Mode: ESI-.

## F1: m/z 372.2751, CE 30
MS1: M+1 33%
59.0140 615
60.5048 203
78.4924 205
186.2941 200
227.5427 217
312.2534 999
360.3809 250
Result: Ion formula C20H38NO5-; adduct and structure open. tR 166 s.

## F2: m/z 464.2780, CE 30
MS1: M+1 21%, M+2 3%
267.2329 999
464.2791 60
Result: Likely the lipid LPE 17:1 (C22H44NO7P, [M-H]-). (p = 0.75). tR 166 s.
Peak assignments: 464.2791: precursor | 267.2329: C17H31O2-

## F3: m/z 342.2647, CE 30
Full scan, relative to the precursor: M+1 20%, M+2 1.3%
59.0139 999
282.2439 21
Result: Ion formula C19H36NO4-; adduct and structure open. (p = 0.96). tR 165 s.
Peak assignments: 59.0139: C2H3O2-

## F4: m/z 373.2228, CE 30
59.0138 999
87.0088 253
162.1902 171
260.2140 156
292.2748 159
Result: Ion formula probably C19H33O7-. (p = 0.85) The spectrum may be mixed. tR 166 s.
Peak assignments: 260.2140: C18H28O-• | 87.0088: C3H3O3- | 59.0138: C2H3O2-

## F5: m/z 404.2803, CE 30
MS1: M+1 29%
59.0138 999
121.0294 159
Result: Ion formula C24H38NO4-; adduct and structure open. (p = 0.94). tR 165 s.
Peak assignments: 121.0294: C7H5O2- | 59.0138: C2H3O2-

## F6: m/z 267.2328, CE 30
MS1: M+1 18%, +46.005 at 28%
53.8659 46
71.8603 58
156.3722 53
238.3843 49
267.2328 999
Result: Ion formula C17H31O2-; adduct and structure open. A better scan would help confirm this. tR 166 s.

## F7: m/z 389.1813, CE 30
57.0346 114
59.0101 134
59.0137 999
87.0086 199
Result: Ion formula C18H29O9-; adduct and structure open. A better scan would help confirm this. (p = 0.96) The spectrum may be mixed. tR 167 s.
Peak assignments: 87.0086: C3H3O3- | 59.0137: C2H3O2- | 57.0346: C3H5O-

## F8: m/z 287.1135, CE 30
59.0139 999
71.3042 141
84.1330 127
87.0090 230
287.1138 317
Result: Ion formula C13H19O7-; adduct and structure open. (p = 0.96) The spectrum may be mixed. tR 166 s.
Peak assignments: 287.1138: precursor | 87.0090: C3H3O3- | 59.0139: C2H3O2-

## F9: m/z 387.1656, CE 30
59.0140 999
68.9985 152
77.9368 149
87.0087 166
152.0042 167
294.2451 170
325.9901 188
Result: Ion formula probably C18H27O9-. (p = 0.65) The spectrum may be mixed. tR 166 s.
Peak assignments: 87.0087: C3H3O3- | 68.9985: C3HO2- | 59.0140: C2H3O2-

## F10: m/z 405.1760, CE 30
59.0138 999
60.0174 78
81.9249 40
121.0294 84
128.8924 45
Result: Ion formula probably C18H29O10-. A better scan would help confirm this. (p = 0.88) The spectrum may be mixed. tR 168 s.
Peak assignments: 121.0294: C7H5O2- | 59.0138: C2H3O2-

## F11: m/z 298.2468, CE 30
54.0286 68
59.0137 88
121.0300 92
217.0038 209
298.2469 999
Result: Ion formula C18H33O3-; adduct and structure open. What was isolated is the M+1 isotope of that ion. tR 166 s.

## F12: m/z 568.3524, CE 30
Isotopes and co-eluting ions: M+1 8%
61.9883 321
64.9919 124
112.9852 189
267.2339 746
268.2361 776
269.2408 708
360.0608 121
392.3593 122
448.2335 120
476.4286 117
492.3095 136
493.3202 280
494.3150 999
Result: Ion formula probably C27H53NO9P-. What was isolated is the M+2 isotope of that ion. tR 167 s.

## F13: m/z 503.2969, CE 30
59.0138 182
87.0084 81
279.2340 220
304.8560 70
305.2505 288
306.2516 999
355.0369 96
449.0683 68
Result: Ion formula probably C25H45NO7P-. What was isolated is the M+1 isotope of that ion. The spectrum may be mixed. tR 166 s.

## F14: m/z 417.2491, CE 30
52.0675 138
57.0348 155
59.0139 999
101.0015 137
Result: Ion formula probably C21H37O8-. (p = 0.64) The spectrum may be mixed. tR 167 s.
Peak assignments: 59.0139: C2H3O2- | 57.0348: C3H5O-

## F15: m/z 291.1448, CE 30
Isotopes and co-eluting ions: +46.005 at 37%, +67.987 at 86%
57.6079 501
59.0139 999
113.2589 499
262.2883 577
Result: Ion formula probably C13H23O7-. A better scan would help confirm this. Some main peaks are unassigned, so the spectrum may be mixed. tR 166 s.

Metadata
Organism or sample type: Caenorhabditis elegans
Instrument: Thermo Orbitrap ID-X Tribrid
Preparation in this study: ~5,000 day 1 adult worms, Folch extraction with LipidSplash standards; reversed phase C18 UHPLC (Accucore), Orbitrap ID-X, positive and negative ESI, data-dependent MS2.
Sample metadata: time: day 1 adult; medium: NGM plates with OP50, 51 mM NaCl; method: negative mode lipidomics, C18; material: whole worms (day 1 adults); genotype: wild type
Study: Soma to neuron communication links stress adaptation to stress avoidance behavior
